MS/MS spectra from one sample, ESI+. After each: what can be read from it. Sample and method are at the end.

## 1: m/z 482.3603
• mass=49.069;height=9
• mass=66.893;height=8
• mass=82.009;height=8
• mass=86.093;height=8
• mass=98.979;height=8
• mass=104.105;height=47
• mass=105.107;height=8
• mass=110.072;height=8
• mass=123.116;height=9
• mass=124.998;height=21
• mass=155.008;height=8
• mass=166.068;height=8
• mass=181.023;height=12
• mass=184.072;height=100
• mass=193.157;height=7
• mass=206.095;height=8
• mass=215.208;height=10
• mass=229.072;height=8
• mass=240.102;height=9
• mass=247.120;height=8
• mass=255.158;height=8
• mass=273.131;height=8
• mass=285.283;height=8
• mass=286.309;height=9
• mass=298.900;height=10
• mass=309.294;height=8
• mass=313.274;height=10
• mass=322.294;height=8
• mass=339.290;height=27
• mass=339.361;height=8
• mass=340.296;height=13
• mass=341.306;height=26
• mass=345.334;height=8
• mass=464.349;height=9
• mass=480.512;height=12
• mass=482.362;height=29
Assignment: Ion formula probably C24H53NO6P+. The call may need more than this one scan. RT 7.0 min.
Annotated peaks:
  482.362 C24H53NO6P+ (precursor)
  464.349 C24H51NO5P+ loss of H2O
  345.334 C21H45O3+
  341.306 C21H41O3+
  339.361 C23H47O+
  339.290 C21H39O3+
  313.274 C19H37O3+
  286.309 C18H40NO+
  206.095 C8H17NO3P+
  193.157 C13H21O+

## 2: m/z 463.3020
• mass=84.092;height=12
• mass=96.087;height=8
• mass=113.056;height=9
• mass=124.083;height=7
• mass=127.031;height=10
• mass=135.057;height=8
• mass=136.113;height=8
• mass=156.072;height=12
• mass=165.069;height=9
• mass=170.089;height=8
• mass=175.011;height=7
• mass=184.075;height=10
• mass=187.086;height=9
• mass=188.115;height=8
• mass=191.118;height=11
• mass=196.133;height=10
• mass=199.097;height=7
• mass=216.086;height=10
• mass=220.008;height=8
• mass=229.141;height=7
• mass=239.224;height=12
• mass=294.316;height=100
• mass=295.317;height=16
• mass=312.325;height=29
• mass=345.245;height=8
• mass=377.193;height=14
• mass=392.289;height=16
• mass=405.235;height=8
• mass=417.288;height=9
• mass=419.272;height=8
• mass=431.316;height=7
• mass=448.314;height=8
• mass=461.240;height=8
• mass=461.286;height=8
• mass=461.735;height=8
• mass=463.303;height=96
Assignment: Tentative formulas, best first: C22H43N2O8+ (65% of fragment height). Fragments with one fitting formula: 136.113 C9H14N+. RT 7.5 min.

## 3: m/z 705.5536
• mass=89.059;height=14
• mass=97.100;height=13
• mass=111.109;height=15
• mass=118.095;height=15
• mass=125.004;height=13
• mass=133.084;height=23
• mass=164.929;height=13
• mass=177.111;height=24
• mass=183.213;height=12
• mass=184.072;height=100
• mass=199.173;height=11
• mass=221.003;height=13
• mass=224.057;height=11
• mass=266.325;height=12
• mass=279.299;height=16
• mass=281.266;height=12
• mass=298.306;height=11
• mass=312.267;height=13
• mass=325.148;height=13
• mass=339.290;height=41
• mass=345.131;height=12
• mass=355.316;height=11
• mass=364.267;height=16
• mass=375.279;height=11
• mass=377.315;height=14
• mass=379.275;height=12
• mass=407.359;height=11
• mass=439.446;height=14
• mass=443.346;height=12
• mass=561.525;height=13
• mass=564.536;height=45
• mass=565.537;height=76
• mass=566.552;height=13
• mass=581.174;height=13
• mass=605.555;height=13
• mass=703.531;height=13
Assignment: Mass differences fit C2H8NO4P to 564.536. Fragments with one fitting formula: 89.059 C4H9O2+. RT 7.7 min.

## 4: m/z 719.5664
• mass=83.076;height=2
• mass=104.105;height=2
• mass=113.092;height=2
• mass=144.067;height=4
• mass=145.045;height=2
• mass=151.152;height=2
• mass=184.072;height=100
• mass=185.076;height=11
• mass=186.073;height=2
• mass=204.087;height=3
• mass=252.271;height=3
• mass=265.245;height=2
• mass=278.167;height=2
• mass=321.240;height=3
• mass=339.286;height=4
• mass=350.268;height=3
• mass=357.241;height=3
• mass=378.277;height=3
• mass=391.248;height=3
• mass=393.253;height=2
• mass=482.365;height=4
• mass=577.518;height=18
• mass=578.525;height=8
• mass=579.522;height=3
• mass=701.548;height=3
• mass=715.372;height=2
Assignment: Ion formula probably C39H80N2O7P+. This scan alone may not settle the call. RT 7.9 min.
Annotated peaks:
  578.525 C33H73NO4P+

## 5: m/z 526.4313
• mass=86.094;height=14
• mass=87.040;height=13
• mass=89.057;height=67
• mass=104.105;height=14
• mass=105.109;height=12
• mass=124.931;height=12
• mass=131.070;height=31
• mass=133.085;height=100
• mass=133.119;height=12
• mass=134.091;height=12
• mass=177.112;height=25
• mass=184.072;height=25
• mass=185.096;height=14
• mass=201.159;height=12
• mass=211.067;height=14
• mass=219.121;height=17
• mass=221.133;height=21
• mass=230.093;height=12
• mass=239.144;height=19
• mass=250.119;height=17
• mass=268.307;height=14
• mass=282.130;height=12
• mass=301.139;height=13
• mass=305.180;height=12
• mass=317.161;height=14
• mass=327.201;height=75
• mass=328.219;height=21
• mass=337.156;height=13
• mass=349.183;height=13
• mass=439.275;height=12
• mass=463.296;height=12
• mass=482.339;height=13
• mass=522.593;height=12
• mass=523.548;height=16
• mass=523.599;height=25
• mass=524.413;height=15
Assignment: Ion formula probably C27H60NO8+. RT 8.0 min.

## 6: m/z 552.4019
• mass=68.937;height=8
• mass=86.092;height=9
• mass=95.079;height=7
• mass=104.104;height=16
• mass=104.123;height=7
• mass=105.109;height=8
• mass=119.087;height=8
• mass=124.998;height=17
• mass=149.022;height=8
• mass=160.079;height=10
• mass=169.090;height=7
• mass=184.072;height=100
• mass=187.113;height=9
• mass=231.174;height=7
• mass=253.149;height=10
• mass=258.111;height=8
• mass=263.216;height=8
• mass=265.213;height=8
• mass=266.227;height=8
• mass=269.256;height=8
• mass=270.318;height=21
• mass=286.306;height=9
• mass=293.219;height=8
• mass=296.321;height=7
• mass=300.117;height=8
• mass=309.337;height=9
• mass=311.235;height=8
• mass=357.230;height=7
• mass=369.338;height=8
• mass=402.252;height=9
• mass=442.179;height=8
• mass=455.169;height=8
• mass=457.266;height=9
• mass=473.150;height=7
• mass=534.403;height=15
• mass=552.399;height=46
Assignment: Composition C28H59NO7P+; not identified further. This scan alone may not settle the call. RT 8.2 min.
Annotated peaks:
  552.399 C28H59NO7P+ (precursor)
  311.235 C15H36O4P+
  231.174 C16H23O+

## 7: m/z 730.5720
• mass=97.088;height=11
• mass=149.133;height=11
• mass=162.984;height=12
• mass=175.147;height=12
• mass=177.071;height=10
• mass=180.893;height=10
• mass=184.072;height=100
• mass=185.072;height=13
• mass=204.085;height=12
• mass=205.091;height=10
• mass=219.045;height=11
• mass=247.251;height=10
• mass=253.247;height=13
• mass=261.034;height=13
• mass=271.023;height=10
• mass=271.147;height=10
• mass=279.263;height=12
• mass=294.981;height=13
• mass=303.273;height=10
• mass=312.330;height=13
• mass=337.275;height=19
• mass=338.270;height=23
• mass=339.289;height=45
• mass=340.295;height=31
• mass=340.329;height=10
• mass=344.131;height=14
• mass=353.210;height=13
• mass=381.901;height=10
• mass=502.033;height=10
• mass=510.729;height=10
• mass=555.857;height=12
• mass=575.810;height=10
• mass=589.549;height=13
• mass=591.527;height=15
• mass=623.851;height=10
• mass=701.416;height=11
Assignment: Ion formula probably C41H81NO7P+. Likely class: Glycerophospholipids. RT 13.3 min.
Annotated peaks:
  339.289 C21H39O3+
  338.270 C20H36NO3+
  337.275 C21H37O3+
  271.147 C21H19+
  175.147 C13H19+

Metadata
Source given for the study: Pseudomonas aeruginosa group
Instrument: maXis
Health: cystic fibrosis
Setting: pH 7
Material: sputum culture in artificial CF medium
Project: WinCF pH Experiments
MassIVE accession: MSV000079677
